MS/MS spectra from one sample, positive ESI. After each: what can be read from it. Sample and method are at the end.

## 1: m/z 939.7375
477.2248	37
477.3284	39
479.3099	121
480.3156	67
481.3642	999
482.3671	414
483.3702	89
Best ion formula, uncertain: C60H100NaO6+. Another ion of the same compound would help confirm this. (p = 0.81). Eluted at 465 s.
Fragment ions: 481.3642 C30H50NaO3+

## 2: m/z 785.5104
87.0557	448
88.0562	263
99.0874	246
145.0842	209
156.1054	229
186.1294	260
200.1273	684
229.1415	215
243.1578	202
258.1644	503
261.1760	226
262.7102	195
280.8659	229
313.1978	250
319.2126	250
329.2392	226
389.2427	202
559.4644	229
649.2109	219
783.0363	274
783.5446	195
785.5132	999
Best ion formula, uncertain: C44H75NaO8P+. Another ion of the same compound would help confirm this. Eluted at 634 s.

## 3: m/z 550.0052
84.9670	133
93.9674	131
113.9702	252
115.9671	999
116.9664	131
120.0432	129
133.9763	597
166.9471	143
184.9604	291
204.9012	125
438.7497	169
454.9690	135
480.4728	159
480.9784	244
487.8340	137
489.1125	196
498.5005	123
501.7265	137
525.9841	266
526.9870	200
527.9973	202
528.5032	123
Likely inorganic or metal-containing ion. (p = 0.65). Eluted at 819 s.

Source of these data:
Source: Mus musculus
Acquired on: maXis
Study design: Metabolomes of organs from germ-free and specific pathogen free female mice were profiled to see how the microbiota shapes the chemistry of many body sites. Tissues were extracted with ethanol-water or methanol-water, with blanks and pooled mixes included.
Sex: female
Health: healthy
Genotype: specific pathogen free
Method: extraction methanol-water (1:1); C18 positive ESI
Extract: methanol-water (1:1)
Project: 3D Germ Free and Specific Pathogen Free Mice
